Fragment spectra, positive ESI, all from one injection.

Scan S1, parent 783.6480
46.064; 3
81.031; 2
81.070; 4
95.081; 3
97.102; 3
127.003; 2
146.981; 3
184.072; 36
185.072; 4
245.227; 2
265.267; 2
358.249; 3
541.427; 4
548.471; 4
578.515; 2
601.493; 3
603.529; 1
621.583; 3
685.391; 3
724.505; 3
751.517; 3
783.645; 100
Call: Small ions: 97.102 C7H13+, 81.070 C6H9+, 46.064 C2H8N+. Formula: undetermined. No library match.

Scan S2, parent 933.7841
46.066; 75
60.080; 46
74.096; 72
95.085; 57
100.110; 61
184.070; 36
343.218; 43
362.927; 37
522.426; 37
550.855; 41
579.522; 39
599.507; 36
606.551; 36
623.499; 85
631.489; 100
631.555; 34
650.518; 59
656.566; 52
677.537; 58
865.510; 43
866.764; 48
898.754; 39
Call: Small ions: 74.096 C4H12N+, 60.080 C3H10N+. Formula: undetermined. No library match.

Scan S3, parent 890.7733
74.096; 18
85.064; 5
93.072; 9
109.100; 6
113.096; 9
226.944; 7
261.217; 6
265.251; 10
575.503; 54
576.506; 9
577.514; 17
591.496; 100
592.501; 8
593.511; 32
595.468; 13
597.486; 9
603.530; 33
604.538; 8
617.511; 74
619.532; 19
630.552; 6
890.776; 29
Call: Best ion formula, uncertain: C55H104NO7+.
Peaks: 85.064 C5H9O+; 109.100 C8H13+; 113.096 C7H13O+; 265.251 C18H33O+; 575.503 C37H67O4+; 577.514 C37H69O4+; 591.496 C37H67O5+; 593.511 C37H69O5+; 603.530 C39H71O4+; 617.511 C39H69O5+; 619.532 C39H71O5+; 890.776 C55H104NO7+ precursor

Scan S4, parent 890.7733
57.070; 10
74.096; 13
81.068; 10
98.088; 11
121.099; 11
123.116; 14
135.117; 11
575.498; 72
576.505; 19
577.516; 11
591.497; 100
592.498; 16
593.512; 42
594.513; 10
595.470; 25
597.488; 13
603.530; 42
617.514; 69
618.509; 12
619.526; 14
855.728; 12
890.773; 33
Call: Best ion formula, uncertain: C55H104NO7+.
Peaks: 57.070 C4H9+; 81.068 C6H9+; 123.116 C9H15+; 135.117 C10H15+; 575.498 C37H67O4+; 577.516 C37H69O4+; 591.497 C37H67O5+; 593.512 C37H69O5+; 603.530 C39H71O4+; 617.514 C39H69O5+; 618.509 C38H68NO5+; 619.526 C39H71O5+; 890.773 C55H104NO7+ precursor

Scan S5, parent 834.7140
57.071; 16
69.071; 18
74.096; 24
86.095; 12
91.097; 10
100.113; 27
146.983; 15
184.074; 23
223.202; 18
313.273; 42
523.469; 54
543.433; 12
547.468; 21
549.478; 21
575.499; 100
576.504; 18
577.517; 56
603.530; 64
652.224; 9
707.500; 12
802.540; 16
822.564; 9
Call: Small ions: 100.113 C6H14N+, 86.095 C5H12N+, 74.096 C4H12N+. Formula: undetermined. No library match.

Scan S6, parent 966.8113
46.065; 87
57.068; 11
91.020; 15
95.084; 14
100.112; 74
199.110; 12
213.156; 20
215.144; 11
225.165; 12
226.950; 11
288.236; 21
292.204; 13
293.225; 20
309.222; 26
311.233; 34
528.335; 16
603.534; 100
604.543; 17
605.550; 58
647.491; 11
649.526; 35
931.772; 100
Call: Neutral losses: H2O + NH3 to 931.772. Small ions: 100.112 C6H14N+, 46.065 C2H8N+. Formula: undetermined. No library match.

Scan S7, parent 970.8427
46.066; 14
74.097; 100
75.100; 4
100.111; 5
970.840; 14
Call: Small ions: 74.097 C4H12N+, 46.066 C2H8N+. Formula: undetermined. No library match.

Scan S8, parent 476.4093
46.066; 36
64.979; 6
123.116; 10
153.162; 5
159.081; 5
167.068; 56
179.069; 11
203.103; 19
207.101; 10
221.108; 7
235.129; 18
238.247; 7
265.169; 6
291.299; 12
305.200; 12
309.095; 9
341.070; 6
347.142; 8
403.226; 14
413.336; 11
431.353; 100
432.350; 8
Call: Best ion formula, uncertain: C30H54NO3+.
Peaks: 46.066 C2H8N+; 123.116 C9H15+; 159.081 C11H11O+; 179.069 C10H11O3+; 207.101 C12H15O3+; 431.353 C28H47O3+ loss of C2H7N

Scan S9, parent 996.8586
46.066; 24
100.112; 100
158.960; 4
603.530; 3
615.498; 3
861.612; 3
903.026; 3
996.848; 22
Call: Small ions: 100.112 C6H14N+, 46.066 C2H8N+. Formula: undetermined. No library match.

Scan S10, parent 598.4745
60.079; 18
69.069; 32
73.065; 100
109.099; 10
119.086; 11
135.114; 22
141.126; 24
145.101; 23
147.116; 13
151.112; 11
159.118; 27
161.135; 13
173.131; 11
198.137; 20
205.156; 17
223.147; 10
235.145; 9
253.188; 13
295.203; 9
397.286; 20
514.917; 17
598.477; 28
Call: Small ions: 159.118 C12H15+, 147.116 C11H15+, 145.101 C11H13+, 119.086 C9H11+, 69.069 C5H9+. Formula: undetermined. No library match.

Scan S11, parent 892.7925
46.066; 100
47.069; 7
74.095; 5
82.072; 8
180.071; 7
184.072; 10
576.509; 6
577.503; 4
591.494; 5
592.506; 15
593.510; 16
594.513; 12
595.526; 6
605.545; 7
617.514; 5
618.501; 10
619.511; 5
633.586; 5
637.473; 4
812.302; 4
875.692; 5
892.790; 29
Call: Best ion formula, uncertain: C55H106NO7+.
Peaks: 577.503 C33H69O7+; 591.494 C37H67O5+; 593.510 C37H69O5+; 594.513 C36H68NO5+; 595.526 C37H71O5+; 605.545 C39H73O4+; 892.790 C55H106NO7+ precursor

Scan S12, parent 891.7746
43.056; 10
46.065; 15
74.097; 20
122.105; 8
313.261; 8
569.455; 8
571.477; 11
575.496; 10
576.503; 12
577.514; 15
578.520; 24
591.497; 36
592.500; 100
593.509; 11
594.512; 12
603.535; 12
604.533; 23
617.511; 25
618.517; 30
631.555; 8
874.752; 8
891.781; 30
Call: Small ions: 74.097 C4H12N+, 46.065 C2H8N+. Formula: undetermined. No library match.

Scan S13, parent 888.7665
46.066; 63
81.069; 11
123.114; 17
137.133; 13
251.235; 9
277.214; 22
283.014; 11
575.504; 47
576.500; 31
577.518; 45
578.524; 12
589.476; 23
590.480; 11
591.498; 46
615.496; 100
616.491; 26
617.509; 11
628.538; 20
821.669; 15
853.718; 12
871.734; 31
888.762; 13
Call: Best ion formula, uncertain: C55H102NO7+.
Peaks: 81.069 C6H9+; 137.133 C10H17+; 251.235 C17H31O+; 277.214 C18H29O2+; 575.504 C37H67O4+; 576.500 C36H66NO4+; 577.518 C37H69O4+; 591.498 C37H67O5+; 615.496 C39H67O5+; 616.491 C38H66NO5+; 617.509 C39H69O5+; 871.734 C55H99O7+ loss of NH3; 888.762 C55H102NO7+ precursor

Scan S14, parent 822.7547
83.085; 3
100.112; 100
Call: Best ion formula, uncertain: C51H100NO6+.
Possible structures for C51H99NO6 [M+H]+ (probability): CCCCCC(CCCCC)CCOC(=O)CCCCCCCC(CCCCCCCC(=O)OCCC(CCCCC)CCCCC)CC(=O)OCCCN(C)CC (0.07); CCCCCC(CCCCC)CCOC(=O)CCCCCCCCC(CCCCCCCC(=O)OCCC(CCCCC)CCCCC)C(=O)OCCCN(C)CC (0.05); other (0.88)
Peaks: 100.112 C6H14N+

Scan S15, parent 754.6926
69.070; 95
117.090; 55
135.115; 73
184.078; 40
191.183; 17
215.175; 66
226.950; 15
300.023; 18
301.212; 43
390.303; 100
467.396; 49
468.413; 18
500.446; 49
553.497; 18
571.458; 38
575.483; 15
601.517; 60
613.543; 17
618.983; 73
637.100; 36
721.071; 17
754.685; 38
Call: Best ion formula, uncertain: C46H92NO6+. This scan alone may not settle the call. Some main peaks are unassigned, so the spectrum may be mixed.

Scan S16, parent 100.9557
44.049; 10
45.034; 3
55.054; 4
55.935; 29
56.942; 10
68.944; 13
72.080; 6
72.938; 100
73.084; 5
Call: Reads as inorganic or metal-containing ion.

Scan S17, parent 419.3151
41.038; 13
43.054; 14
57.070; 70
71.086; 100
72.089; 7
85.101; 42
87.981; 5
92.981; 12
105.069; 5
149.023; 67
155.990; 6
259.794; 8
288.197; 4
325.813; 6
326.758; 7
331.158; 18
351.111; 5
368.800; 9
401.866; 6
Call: [M+H]+ of C26H42O4; a weak lead is Diisononyl phthalate, CC(C)CCCCCCOC(=O)c1ccccc1C(=O)OCCCCCCC(C)C or something close to it.
Possible structures for C26H42O4 [M+H]+ (probability): Diisononyl phthalate, CC(C)CCCCCCOC(=O)c1ccccc1C(=O)OCCCCCCC(C)C (0.67); Bis(3,5,5-trimethylhexyl) phthalate, CC(CCOC(=O)c1ccccc1C(=O)OCCC(C)CC(C)(C)C)CC(C)(C)C (0.08); other (0.25)
Peaks: 41.038 C3H5+; 43.054 C3H7+; 57.070 C4H9+; 71.086 C5H11+; 85.101 C6H13+; 105.069 C8H9+; 149.023 C8H5O3+

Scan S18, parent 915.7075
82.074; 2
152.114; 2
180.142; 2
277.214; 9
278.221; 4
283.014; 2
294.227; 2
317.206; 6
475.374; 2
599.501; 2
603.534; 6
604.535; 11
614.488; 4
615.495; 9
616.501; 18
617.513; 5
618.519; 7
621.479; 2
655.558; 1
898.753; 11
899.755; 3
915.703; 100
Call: Formula: undetermined. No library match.

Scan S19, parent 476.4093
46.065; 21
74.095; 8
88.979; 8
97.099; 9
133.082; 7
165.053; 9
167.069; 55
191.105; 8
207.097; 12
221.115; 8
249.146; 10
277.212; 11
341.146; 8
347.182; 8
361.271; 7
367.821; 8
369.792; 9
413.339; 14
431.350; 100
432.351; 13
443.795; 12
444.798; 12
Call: Best ion formula, uncertain: C30H54NO3+.
Peaks: 46.065 C2H8N+; 74.095 C4H12N+; 165.053 C9H9O3+; 167.069 C9H11O3+; 191.105 C12H15O2+; 361.271 C23H37O3+; 413.339 C28H45O2+ loss of C2H9NO; 431.350 C28H47O3+ loss of C2H7N

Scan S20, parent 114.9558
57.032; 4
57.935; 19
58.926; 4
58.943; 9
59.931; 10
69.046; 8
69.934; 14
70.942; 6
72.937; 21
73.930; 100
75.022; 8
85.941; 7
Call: Reads as inorganic or metal-containing ion.

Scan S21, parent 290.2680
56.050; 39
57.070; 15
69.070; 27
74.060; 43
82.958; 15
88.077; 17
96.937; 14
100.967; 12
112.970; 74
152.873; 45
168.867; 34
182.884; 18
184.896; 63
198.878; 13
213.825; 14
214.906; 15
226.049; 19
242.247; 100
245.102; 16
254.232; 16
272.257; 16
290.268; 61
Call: Likely formula C16H35NO3 ([M+H]+, ion C16H36NO3+). Some main peaks are unassigned, so the spectrum may be mixed.

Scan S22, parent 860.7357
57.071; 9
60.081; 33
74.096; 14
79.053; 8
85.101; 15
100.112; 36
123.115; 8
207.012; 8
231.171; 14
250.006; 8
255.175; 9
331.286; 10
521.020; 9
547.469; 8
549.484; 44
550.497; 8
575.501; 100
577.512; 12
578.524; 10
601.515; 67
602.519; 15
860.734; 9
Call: Small ions: 100.112 C6H14N+, 85.101 C6H13+, 74.096 C4H12N+, 60.081 C3H10N+, 57.071 C4H9+. Formula: undetermined. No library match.

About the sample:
Sample origin: Homo sapiens
Instrument: 6545 Q-TOF LC/MS
Dataset: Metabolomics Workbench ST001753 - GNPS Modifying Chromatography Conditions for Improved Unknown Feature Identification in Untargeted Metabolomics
Keywords: GNPS
MassIVE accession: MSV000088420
